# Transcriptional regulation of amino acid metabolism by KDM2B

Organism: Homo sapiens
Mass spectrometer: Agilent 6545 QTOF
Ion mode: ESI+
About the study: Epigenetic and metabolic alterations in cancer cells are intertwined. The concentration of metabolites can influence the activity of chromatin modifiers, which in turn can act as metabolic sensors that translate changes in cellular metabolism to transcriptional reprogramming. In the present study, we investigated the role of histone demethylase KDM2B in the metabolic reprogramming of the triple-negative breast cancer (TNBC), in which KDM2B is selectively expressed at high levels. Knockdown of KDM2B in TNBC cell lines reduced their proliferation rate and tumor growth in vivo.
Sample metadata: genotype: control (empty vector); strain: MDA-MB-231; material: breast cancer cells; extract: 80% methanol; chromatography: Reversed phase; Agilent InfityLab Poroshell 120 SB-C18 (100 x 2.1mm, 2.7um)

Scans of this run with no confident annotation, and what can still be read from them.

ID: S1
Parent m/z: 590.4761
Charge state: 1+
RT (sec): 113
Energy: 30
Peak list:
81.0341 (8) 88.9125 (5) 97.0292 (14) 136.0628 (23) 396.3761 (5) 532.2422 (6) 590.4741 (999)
Fragments with one fitting formula: 136.0628 C5H6N5+, 97.0292 C5H5O2+, 81.0341 C5H5O+.

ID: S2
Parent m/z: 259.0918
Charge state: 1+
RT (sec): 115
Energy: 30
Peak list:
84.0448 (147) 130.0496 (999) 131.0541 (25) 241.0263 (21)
The ion is C10H15N2O6+. A better scan would help confirm this. Estimated probability 0.98.
Annotated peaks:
  130.0496 = C5H8NO3+
  84.0448 = C4H6NO+

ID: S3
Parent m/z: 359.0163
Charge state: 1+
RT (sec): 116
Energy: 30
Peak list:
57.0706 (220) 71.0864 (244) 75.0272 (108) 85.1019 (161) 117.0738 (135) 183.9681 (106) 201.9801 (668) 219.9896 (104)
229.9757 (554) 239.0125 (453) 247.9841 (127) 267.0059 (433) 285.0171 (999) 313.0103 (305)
Likely iron adduct ion: FeC11H15N2O8+. Estimated probability 0.51.

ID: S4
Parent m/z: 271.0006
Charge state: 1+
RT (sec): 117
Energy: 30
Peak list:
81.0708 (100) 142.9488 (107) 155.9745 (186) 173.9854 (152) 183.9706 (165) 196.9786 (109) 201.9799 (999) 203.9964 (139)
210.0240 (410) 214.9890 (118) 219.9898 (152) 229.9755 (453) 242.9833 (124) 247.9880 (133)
No annotation.

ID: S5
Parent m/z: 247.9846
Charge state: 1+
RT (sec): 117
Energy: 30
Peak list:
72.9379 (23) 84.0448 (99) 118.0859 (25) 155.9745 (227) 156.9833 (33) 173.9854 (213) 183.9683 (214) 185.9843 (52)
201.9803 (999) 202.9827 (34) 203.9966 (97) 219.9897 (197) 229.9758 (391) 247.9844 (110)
Likely inorganic or metal-containing ion. Estimated probability 0.80.

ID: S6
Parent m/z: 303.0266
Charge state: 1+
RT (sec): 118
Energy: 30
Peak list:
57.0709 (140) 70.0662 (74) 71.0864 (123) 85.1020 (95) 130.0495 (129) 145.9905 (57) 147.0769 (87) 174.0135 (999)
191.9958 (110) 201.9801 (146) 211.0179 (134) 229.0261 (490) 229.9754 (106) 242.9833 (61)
Fragments with one fitting formula: 85.1020 C6H13+.

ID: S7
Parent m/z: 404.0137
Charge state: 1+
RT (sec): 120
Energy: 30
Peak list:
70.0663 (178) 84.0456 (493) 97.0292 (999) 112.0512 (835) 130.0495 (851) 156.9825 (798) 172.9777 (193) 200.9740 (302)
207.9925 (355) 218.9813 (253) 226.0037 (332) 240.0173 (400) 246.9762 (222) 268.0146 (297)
Fragments with one fitting formula: 112.0512 C4H6N3O+, 97.0292 C5H5O2+. Ranked ion formulas (unconfirmed): C11H10N5O10S+, score 0.14.

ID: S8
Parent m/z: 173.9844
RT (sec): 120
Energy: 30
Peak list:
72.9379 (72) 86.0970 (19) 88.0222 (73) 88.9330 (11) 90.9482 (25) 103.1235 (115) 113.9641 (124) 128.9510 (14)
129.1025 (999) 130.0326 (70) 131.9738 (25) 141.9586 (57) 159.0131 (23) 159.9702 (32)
Unassigned. The spectrum may be mixed.
